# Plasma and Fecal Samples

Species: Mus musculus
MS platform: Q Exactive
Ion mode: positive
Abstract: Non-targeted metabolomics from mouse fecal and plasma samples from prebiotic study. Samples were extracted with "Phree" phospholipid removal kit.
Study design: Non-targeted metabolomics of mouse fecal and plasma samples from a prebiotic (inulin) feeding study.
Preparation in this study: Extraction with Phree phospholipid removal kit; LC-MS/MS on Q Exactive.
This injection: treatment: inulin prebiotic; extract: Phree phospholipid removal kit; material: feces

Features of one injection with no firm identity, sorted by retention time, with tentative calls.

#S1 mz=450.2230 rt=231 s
strong (>30%): 396.1921 [C22H26N3O4+] 200.1285 [C10H18NO3+] 164.1073 [C10H14NO+] 86.0971 [C5H12N+]
medium (5-30%): 210.0919 [C14H12NO+] 283.1082 185.0815 [C9H13O4+] 96.0451 [C5H6NO+] 432.2138 [C22H30N3O6+] 188.0707 [C11H10NO2+] 414.2044 [C22H28N3O5+] 116.0711 [C5H10NO2+] 209.1292 [C11H17N2O2+] 378.1810 [C22H24N3O3+]
-> Likely formula C22H31N3O7 ([M+H]+, ion C22H32N3O7+).

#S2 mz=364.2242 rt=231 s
strong (>30%): 171.1494 [C9H19N2O+] 199.1443 [C10H19N2O2+]
medium (5-30%): 136.0620 267.1317 166.0865 [C9H12NO2+] 120.0812 [C8H10N+] 265.1550 [C14H21N2O3+]
weak (<5%): 154.0477 346.1856 221.1264 84.0814 310.1844
-> [M+H]+ of C19H29N3O4; probably Val-Val-Phe, CC(C)C(N)C(=O)NC(C(=O)NC(Cc1ccccc1)C(=O)O)C(C)C or a near isomer.
Ranked candidates for C19H29N3O4 [M+H]+: Val-Val-Phe, CC(C)C(N)C(=O)NC(C(=O)NC(Cc1ccccc1)C(=O)O)C(C)C, p=72%; not listed, p=28%

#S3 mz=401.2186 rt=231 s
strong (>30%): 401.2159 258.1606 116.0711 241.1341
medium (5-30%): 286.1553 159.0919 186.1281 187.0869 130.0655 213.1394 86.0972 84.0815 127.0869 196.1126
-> Candidate ion formulas, none certain: C21H29N4O4+ 0.85. The first would be C21H28N4O4 as [M+H]+. If C21H29N4O4+: fragment formulas: 286.1553 C16H20N3O2+, 258.1606 C15H20N3O+, 241.1341 C15H17N2O+, 213.1394 C14H17N2+, 196.1126 C14H14N+, 187.0869 C11H11N2O+, 186.1281 C13H16N+, 159.0919 C10H11N2+, 130.0655 C9H8N+, 127.0869 C6H11N2O+, 116.0711 C5H10NO2+, 86.0972 C5H12N+, 84.0815 C5H10N+. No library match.

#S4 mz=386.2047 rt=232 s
strong (>30%): 386.2068 [C19H29N3NaO4+ precursor] 188.0684 [C9H11NNaO2+]
medium (5-30%): 239.1369 [C10H20N2NaO3+] 116.0711 [C5H10NO2+] 86.0971 [C5H12N+] 87.0447 [C4H7O2+] 84.0815 [C5H10N+] 266.0827 340.0822 177.1390 [C11H17N2+] 340.1606 252.0662 150.0530 [C6H9NNaO2+] 368.1557
-> Tentatively Val-Val-Phe, CC(C)C(N)C(=O)NC(C(=O)NC(Cc1ccccc1)C(=O)O)C(C)C or a related isomer (C19H29N3O4, [M+Na]+). Class: Polypeptides.
Ranked candidates for C19H29N3O4 [M+Na]+: Val-Val-Phe, CC(C)C(N)C(=O)NC(C(=O)NC(Cc1ccccc1)C(=O)O)C(C)C, p=35%; not listed, p=65%

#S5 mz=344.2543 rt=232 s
strong (>30%): 86.0971 [C5H12N+] 185.1651 [C10H21N2O+] 213.1600 [C11H21N2O2+]
medium (5-30%): 231.1705 [C11H23N2O3+]
weak (<5%): 132.1022 [C6H14NO2+]
-> Tentatively Val-Leu-Ile, CCC(C)C(NC(=O)C(CC(C)C)NC(=O)C(N)C(C)C)C(=O)O or a related isomer (C17H33N3O4, [M+H]+). Class: Polypeptides.

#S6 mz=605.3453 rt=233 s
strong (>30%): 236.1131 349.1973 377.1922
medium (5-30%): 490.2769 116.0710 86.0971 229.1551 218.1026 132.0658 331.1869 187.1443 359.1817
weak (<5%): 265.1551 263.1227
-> Small ions: 132.0658 C5H10NO3+, 116.0710 C5H10NO2+, 86.0971 C5H12N+. Often a marker: 86.0971 (leucine or isoleucine immonium); isomers are possible. No confident formula. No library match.

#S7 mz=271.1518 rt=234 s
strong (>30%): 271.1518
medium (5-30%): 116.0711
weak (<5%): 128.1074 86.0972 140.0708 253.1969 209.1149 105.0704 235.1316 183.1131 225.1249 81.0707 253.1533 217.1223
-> Small ions: 128.1074 C7H14NO+, 105.0704 C8H9+, 86.0972 C5H12N+, 81.0707 C6H9+. Often a marker: 86.0972 (leucine or isoleucine immonium); isomers are possible. No confident formula. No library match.

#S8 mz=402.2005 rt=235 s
strong (>30%): 402.2011 [C19H29N3NaO5+ precursor]
medium (5-30%): 358.1740 [C17H25N3NaO4+] 188.0685 [C9H11NNaO2+] 255.1317 [C10H20N2NaO4+] 211.1057 [C8H16N2NaO3+] 384.1547 86.0971 [C5H12N+] 209.1262 [C9H18N2NaO2+] 142.0477 [C4H9NNaO3+]
weak (<5%): 96.0425 [C3H7NNaO+] 146.0602 [C9H8NO+] 237.1212 [C10H18N2NaO3+] 116.0711 [C5H10NO2+] 177.1024 [C10H13N2O+]
-> Tentatively Ile-Thr-Phe, CCC(C)C(N)C(=O)NC(C(=O)NC(Cc1ccccc1)C(=O)O)C(C)O or a related isomer (C19H29N3O5, [M+Na]+). Class: Polypeptides.

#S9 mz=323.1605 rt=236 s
strong (>30%): 164.0707 [C9H10NO2+] 182.0814 [C9H12NO3+] 195.1382 [C12H19O2+]
medium (5-30%): 213.1487 [C12H21O3+] 124.0760 [C7H10NO+] 136.0759 [C8H10NO+] 81.0705 [C6H9+] 97.0653 [C6H9O+] 149.1327 [C11H17+] 177.1275 [C12H17O+] 167.1432 [C11H19O+] 144.0809 [C10H10N+] 159.1168 [C12H15+] 287.1858
-> Tentative composition C16H23N2O5+. This scan alone may not settle the call.

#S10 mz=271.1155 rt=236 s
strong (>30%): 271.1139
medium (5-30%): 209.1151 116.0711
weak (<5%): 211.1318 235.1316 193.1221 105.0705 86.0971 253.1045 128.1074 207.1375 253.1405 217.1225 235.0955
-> Small ions: 128.1074 C7H14NO+, 116.0711 C5H10NO2+, 105.0705 C8H9+, 86.0971 C5H12N+. No confident formula. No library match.

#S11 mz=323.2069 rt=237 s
strong (>30%): 164.0708 [C9H10NO2+] 182.0815 [C9H12NO3+] 195.1382 [C12H19O2+] 213.1487 [C12H21O3+]
medium (5-30%): 124.0760 [C7H10NO+] 81.0706 [C6H9+] 177.1276 [C12H17O+] 136.0759 [C8H10NO+] 149.1327 [C11H17+] 97.0654 [C6H9O+] 269.1750 [C13H23N3O3+•] 159.1169 [C12H15+] 167.1433 [C11H19O+] 287.1861 [C16H23N4O+]
-> Tentative composition C16H27N4O3+. The call may need more than this one scan.

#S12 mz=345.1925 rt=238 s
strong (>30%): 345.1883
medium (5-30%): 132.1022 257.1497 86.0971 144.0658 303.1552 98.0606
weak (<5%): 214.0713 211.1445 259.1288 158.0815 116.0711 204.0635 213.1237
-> Small ions: 144.0658 C6H10NO3+, 116.0711 C5H10NO2+, 98.0606 C5H8NO+, 86.0971 C5H12N+. Often a marker: 86.0971 (leucine or isoleucine immonium); isomers are possible. No confident formula. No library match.

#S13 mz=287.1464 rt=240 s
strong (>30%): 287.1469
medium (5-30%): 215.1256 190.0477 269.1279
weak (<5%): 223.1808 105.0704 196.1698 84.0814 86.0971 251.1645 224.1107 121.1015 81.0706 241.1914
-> Small ions: 121.1015 C9H13+, 105.0704 C8H9+, 86.0971 C5H12N+, 84.0814 C5H10N+, 81.0706 C6H9+. No confident formula. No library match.

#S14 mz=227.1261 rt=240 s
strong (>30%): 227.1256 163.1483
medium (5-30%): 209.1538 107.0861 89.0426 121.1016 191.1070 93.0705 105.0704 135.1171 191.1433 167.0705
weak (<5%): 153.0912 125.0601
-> Small ions: 135.1171 C10H15+. No confident formula. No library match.

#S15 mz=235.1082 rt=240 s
strong (>30%): 235.1079 [C12H15N2O3+ precursor] 217.0975 [C12H13N2O2+] 191.0817 [C10H11N2O2+]
medium (5-30%): 147.0919 [C9H11N2+] 189.1025 [C11H13N2O+]
weak (<5%): 173.0713 [C10H9N2O+] 161.1075 [C10H13N2+] 217.0546
-> Tentatively 4-(2-hydroxyethyl)-6,7-dimethyl-1H-quinoxaline-2,3-dione, Cc1cc2[nH]c(=O)c(=O)n(CCO)c2cc1C (C12H14N2O3, [M+H]+).
Ranked candidates for C12H14N2O3 [M+H]+: 4-(2-hydroxyethyl)-6,7-dimethyl-1H-quinoxaline-2,3-dione, Cc1cc2[nH]c(=O)c(=O)n(CCO)c2cc1C, p=56%; not listed, p=44%
